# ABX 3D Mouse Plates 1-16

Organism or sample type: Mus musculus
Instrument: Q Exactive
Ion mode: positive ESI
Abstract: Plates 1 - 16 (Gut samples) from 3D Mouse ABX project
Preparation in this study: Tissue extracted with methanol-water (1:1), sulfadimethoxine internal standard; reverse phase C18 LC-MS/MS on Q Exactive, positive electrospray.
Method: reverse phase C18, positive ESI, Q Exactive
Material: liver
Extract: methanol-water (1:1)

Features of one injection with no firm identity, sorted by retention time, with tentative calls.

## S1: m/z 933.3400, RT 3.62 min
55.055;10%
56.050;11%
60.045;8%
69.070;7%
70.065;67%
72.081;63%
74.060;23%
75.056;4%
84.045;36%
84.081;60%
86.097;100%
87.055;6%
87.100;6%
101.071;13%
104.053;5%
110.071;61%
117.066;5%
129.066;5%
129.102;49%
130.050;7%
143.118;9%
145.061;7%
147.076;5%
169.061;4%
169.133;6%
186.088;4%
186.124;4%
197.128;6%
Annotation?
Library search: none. No confident formula. Low-mass fragments fit 145.061 C5H9N2O3+, 143.118 C7H15N2O+, 130.050 C5H8NO3+, 129.102 C6H13N2O+, 129.066 C5H9N2O2+, 110.071 C5H8N3+, 101.071 C4H9N2O+, 87.055 C3H7N2O+, 86.097 C5H12N+, 84.081 C5H10N+, 84.045 C4H6NO+, 74.060 C3H8NO+, 72.081 C4H10N+, 70.065 C4H8N+, 69.070 C5H9+, 60.045 C2H6NO+, 56.050 C3H6N+, 55.055 C4H7+.

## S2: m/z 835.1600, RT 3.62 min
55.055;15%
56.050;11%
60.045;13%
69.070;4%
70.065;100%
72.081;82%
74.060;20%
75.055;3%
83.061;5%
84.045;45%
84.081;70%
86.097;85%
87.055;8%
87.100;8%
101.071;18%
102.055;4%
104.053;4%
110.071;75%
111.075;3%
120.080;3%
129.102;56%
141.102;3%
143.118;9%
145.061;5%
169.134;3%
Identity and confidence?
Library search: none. No confident formula. Low-mass fragments fit 145.061 C5H9N2O3+, 129.102 C6H13N2O+, 110.071 C5H8N3+, 101.071 C4H9N2O+, 87.055 C3H7N2O+, 86.097 C5H12N+, 84.081 C5H10N+, 84.045 C4H6NO+, 74.060 C3H8NO+, 72.081 C4H10N+, 70.065 C4H8N+, 60.045 C2H6NO+, 56.050 C3H6N+, 55.055 C4H7+.

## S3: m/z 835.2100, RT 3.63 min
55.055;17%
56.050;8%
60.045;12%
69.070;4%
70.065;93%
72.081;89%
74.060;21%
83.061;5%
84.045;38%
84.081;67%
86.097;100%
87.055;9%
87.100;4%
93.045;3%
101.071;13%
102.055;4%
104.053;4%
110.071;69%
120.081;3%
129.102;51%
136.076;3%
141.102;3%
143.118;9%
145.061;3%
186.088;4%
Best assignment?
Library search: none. No confident formula. Low-mass fragments fit 143.118 C7H15N2O+, 129.102 C6H13N2O+, 110.071 C5H8N3+, 101.071 C4H9N2O+, 87.055 C3H7N2O+, 86.097 C5H12N+, 84.081 C5H10N+, 84.045 C4H6NO+, 74.060 C3H8NO+, 72.081 C4H10N+, 70.065 C4H8N+, 60.045 C2H6NO+, 56.050 C3H6N+, 55.055 C4H7+.

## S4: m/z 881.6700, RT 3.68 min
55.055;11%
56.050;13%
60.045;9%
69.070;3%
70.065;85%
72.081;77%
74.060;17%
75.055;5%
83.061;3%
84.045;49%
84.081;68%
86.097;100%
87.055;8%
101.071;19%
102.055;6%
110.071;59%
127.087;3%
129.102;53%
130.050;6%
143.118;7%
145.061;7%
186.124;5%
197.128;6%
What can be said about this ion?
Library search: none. No confident formula. Low-mass fragments fit 145.061 C5H9N2O3+, 143.118 C7H15N2O+, 130.050 C5H8NO3+, 129.102 C6H13N2O+, 110.071 C5H8N3+, 102.055 C4H8NO2+, 101.071 C4H9N2O+, 87.055 C3H7N2O+, 86.097 C5H12N+, 84.081 C5H10N+, 84.045 C4H6NO+, 75.055 C2H7N2O+, 74.060 C3H8NO+, 72.081 C4H10N+, 70.065 C4H8N+, 60.045 C2H6NO+, 56.050 C3H6N+, 55.055 C4H7+.

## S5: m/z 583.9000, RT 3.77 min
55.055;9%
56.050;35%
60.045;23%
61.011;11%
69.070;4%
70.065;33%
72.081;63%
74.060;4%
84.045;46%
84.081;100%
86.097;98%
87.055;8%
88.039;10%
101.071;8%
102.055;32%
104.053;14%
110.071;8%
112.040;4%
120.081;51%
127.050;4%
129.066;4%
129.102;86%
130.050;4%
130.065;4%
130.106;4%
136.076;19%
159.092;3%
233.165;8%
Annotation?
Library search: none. No confident formula. Low-mass fragments fit 136.076 C8H10NO+, 129.102 C6H13N2O+, 120.081 C8H10N+, 102.055 C4H8NO2+, 101.071 C4H9N2O+, 88.039 C3H6NO2+, 87.055 C3H7N2O+, 86.097 C5H12N+, 84.081 C5H10N+, 84.045 C4H6NO+, 72.081 C4H10N+, 70.065 C4H8N+, 60.045 C2H6NO+, 56.050 C3H6N+, 55.055 C4H7+.

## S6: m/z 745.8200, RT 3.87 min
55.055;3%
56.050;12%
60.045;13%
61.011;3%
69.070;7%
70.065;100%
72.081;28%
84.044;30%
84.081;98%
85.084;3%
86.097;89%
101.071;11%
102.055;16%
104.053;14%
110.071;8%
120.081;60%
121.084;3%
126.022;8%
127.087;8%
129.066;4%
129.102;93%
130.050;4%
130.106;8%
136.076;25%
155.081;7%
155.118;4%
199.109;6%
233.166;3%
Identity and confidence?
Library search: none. No confident formula. Low-mass fragments fit 136.076 C8H10NO+, 129.102 C6H13N2O+, 127.087 C6H11N2O+, 120.081 C8H10N+, 110.071 C5H8N3+, 102.055 C4H8NO2+, 101.071 C4H9N2O+, 86.097 C5H12N+, 84.081 C5H10N+, 84.044 C4H6NO+, 72.081 C4H10N+, 70.065 C4H8N+, 69.070 C5H9+, 60.045 C2H6NO+, 56.050 C3H6N+.

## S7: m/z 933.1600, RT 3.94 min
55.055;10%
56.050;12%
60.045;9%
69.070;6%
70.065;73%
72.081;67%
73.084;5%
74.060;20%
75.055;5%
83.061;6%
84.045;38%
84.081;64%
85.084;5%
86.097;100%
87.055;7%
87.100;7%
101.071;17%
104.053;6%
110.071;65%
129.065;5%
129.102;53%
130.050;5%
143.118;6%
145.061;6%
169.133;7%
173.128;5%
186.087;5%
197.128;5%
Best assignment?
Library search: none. No confident formula. Low-mass fragments fit 145.061 C5H9N2O3+, 143.118 C7H15N2O+, 130.050 C5H8NO3+, 129.102 C6H13N2O+, 110.071 C5H8N3+, 101.071 C4H9N2O+, 87.055 C3H7N2O+, 86.097 C5H12N+, 84.081 C5H10N+, 84.045 C4H6NO+, 83.061 C4H7N2+, 75.055 C2H7N2O+, 74.060 C3H8NO+, 72.081 C4H10N+, 70.065 C4H8N+, 69.070 C5H9+, 60.045 C2H6NO+, 56.050 C3H6N+, 55.055 C4H7+.

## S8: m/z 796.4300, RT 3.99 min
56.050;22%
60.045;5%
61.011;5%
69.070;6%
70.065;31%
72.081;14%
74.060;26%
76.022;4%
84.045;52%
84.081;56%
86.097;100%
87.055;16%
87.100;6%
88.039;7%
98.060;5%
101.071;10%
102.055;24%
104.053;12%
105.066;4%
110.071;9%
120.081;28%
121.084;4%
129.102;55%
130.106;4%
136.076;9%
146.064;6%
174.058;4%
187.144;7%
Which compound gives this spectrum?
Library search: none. No confident formula. Low-mass fragments fit 136.076 C8H10NO+, 129.102 C6H13N2O+, 120.081 C8H10N+, 110.071 C5H8N3+, 102.055 C4H8NO2+, 101.071 C4H9N2O+, 88.039 C3H6NO2+, 87.055 C3H7N2O+, 86.097 C5H12N+, 84.081 C5H10N+, 84.045 C4H6NO+, 74.060 C3H8NO+, 72.081 C4H10N+, 70.065 C4H8N+, 69.070 C5H9+, 56.050 C3H6N+.

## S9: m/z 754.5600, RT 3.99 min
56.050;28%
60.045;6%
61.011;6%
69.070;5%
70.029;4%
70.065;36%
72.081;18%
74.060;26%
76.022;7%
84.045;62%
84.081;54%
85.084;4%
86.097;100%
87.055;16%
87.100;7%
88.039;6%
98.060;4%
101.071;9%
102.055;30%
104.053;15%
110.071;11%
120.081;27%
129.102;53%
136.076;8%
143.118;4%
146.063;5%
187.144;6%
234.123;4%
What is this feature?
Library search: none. No confident formula. Low-mass fragments fit 136.076 C8H10NO+, 129.102 C6H13N2O+, 120.081 C8H10N+, 110.071 C5H8N3+, 102.055 C4H8NO2+, 101.071 C4H9N2O+, 88.039 C3H6NO2+, 87.055 C3H7N2O+, 86.097 C5H12N+, 84.081 C5H10N+, 84.045 C4H6NO+, 74.060 C3H8NO+, 72.081 C4H10N+, 70.065 C4H8N+, 69.070 C5H9+, 60.045 C2H6NO+, 56.050 C3H6N+.

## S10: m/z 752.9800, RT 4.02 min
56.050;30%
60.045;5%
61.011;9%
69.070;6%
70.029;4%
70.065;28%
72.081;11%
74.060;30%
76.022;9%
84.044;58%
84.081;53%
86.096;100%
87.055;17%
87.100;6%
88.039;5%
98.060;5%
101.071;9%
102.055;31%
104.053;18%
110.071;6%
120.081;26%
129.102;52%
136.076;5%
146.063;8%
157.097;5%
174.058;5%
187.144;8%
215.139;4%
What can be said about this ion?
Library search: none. No confident formula. Low-mass fragments fit 136.076 C8H10NO+, 129.102 C6H13N2O+, 120.081 C8H10N+, 110.071 C5H8N3+, 102.055 C4H8NO2+, 101.071 C4H9N2O+, 88.039 C3H6NO2+, 87.055 C3H7N2O+, 86.096 C5H12N+, 84.081 C5H10N+, 84.044 C4H6NO+, 74.060 C3H8NO+, 72.081 C4H10N+, 70.065 C4H8N+, 69.070 C5H9+, 60.045 C2H6NO+, 56.050 C3H6N+.

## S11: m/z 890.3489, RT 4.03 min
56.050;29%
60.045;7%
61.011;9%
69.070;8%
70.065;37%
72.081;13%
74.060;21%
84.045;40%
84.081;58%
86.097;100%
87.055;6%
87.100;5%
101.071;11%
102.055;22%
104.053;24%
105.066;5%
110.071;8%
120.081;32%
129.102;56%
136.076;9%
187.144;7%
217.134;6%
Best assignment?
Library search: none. No confident formula. Low-mass fragments fit 136.076 C8H10NO+, 129.102 C6H13N2O+, 120.081 C8H10N+, 102.055 C4H8NO2+, 101.071 C4H9N2O+, 87.055 C3H7N2O+, 86.097 C5H12N+, 84.081 C5H10N+, 84.045 C4H6NO+, 74.060 C3H8NO+, 72.081 C4H10N+, 70.065 C4H8N+, 69.070 C5H9+, 60.045 C2H6NO+, 56.050 C3H6N+.

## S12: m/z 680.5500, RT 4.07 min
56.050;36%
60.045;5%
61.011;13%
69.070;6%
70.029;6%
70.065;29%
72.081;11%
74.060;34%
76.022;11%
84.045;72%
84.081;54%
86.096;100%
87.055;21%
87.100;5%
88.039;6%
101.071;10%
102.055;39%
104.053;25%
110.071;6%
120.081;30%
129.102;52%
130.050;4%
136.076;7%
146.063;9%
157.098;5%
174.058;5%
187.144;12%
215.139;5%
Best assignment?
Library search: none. No confident formula. Low-mass fragments fit 157.098 C7H13N2O2+, 136.076 C8H10NO+, 129.102 C6H13N2O+, 120.081 C8H10N+, 110.071 C5H8N3+, 102.055 C4H8NO2+, 101.071 C4H9N2O+, 88.039 C3H6NO2+, 87.055 C3H7N2O+, 86.096 C5H12N+, 84.081 C5H10N+, 84.045 C4H6NO+, 74.060 C3H8NO+, 72.081 C4H10N+, 70.065 C4H8N+, 70.029 C3H4NO+, 69.070 C5H9+, 56.050 C3H6N+.

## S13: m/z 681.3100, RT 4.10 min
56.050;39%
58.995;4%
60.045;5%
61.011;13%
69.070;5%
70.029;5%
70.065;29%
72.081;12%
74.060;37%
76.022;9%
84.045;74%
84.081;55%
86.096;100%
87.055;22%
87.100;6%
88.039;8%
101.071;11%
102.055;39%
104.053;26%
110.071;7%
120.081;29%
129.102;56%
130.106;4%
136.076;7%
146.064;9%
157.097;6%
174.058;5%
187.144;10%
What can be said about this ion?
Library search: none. No confident formula. Low-mass fragments fit 157.097 C7H13N2O2+, 136.076 C8H10NO+, 129.102 C6H13N2O+, 120.081 C8H10N+, 110.071 C5H8N3+, 102.055 C4H8NO2+, 101.071 C4H9N2O+, 88.039 C3H6NO2+, 87.055 C3H7N2O+, 86.096 C5H12N+, 84.081 C5H10N+, 84.045 C4H6NO+, 74.060 C3H8NO+, 72.081 C4H10N+, 70.065 C4H8N+, 70.029 C3H4NO+, 56.050 C3H6N+.

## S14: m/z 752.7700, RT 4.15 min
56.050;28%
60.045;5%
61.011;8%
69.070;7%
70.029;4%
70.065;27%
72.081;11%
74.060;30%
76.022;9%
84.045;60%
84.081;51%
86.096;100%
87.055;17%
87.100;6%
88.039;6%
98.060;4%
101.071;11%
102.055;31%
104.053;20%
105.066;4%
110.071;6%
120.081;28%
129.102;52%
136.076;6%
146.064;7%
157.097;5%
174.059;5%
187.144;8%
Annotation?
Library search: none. No confident formula. Low-mass fragments fit 157.097 C7H13N2O2+, 136.076 C8H10NO+, 129.102 C6H13N2O+, 120.081 C8H10N+, 110.071 C5H8N3+, 102.055 C4H8NO2+, 101.071 C4H9N2O+, 88.039 C3H6NO2+, 87.055 C3H7N2O+, 86.096 C5H12N+, 84.081 C5H10N+, 84.045 C4H6NO+, 74.060 C3H8NO+, 72.081 C4H10N+, 70.065 C4H8N+, 69.070 C5H9+, 60.045 C2H6NO+, 56.050 C3H6N+.

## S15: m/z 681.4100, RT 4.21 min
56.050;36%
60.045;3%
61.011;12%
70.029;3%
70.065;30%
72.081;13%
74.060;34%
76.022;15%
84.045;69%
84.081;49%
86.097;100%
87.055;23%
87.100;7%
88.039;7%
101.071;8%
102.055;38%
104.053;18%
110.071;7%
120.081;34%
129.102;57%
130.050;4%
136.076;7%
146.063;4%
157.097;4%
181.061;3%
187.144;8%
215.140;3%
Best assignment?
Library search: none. No confident formula. Low-mass fragments fit 136.076 C8H10NO+, 129.102 C6H13N2O+, 120.081 C8H10N+, 110.071 C5H8N3+, 102.055 C4H8NO2+, 101.071 C4H9N2O+, 88.039 C3H6NO2+, 87.055 C3H7N2O+, 86.097 C5H12N+, 84.081 C5H10N+, 84.045 C4H6NO+, 74.060 C3H8NO+, 72.081 C4H10N+, 70.065 C4H8N+, 56.050 C3H6N+.

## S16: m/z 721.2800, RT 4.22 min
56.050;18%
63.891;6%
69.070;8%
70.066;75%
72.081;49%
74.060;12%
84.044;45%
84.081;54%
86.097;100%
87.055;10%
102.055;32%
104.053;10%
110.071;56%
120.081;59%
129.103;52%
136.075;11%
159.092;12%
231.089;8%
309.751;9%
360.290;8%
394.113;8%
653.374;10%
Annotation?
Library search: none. No confident formula. Low-mass fragments fit 159.092 C10H11N2+, 129.103 C6H13N2O+, 120.081 C8H10N+, 110.071 C5H8N3+, 102.055 C4H8NO2+, 87.055 C3H7N2O+, 86.097 C5H12N+, 84.081 C5H10N+, 84.044 C4H6NO+, 74.060 C3H8NO+, 72.081 C4H10N+, 70.066 C4H8N+, 69.070 C5H9+, 56.050 C3H6N+.

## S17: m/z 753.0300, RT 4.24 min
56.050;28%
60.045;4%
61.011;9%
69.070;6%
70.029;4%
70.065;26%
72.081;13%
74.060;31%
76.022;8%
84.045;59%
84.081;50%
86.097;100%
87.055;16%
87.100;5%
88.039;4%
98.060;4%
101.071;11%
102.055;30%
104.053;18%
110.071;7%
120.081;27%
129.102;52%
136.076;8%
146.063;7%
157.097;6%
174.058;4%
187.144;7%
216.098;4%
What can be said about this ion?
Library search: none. No confident formula. Low-mass fragments fit 157.097 C7H13N2O2+, 136.076 C8H10NO+, 129.102 C6H13N2O+, 120.081 C8H10N+, 110.071 C5H8N3+, 102.055 C4H8NO2+, 101.071 C4H9N2O+, 87.055 C3H7N2O+, 86.097 C5H12N+, 84.081 C5H10N+, 84.045 C4H6NO+, 74.060 C3H8NO+, 72.081 C4H10N+, 70.065 C4H8N+, 69.070 C5H9+, 56.050 C3H6N+.

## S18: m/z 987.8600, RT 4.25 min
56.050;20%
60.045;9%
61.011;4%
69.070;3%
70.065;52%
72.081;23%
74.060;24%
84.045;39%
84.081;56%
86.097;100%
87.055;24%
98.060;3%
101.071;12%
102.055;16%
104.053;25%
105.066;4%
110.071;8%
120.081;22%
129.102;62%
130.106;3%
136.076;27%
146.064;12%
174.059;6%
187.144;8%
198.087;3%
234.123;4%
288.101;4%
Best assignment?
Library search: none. No confident formula. Low-mass fragments fit 136.076 C8H10NO+, 129.102 C6H13N2O+, 120.081 C8H10N+, 110.071 C5H8N3+, 102.055 C4H8NO2+, 101.071 C4H9N2O+, 87.055 C3H7N2O+, 86.097 C5H12N+, 84.081 C5H10N+, 84.045 C4H6NO+, 74.060 C3H8NO+, 72.081 C4H10N+, 70.065 C4H8N+, 60.045 C2H6NO+, 56.050 C3H6N+.

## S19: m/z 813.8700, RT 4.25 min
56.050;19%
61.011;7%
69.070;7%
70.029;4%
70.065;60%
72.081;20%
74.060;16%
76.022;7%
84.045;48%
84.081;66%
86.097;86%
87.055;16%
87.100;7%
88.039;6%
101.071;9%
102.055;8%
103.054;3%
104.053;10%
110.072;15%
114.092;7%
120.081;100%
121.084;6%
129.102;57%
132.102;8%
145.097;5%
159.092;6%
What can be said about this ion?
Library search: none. No confident formula. Low-mass fragments fit 159.092 C10H11N2+, 145.097 C6H13N2O2+, 132.102 C6H14NO2+, 129.102 C6H13N2O+, 120.081 C8H10N+, 114.092 C6H12NO+, 102.055 C4H8NO2+, 101.071 C4H9N2O+, 88.039 C3H6NO2+, 87.055 C3H7N2O+, 86.097 C5H12N+, 84.081 C5H10N+, 84.045 C4H6NO+, 74.060 C3H8NO+, 72.081 C4H10N+, 70.065 C4H8N+, 69.070 C5H9+, 56.050 C3H6N+.
